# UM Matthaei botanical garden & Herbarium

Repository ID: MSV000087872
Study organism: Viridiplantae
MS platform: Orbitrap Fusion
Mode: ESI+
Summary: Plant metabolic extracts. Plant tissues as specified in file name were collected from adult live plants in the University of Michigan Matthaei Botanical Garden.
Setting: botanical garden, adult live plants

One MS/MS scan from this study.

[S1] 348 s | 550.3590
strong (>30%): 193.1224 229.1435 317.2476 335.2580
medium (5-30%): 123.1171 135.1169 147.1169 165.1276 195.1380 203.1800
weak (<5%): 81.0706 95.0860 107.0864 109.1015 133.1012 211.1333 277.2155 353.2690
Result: The ion is C27H52NO10+. A better scan would help confirm this. Much of the strong signal is not assigned to this ion.
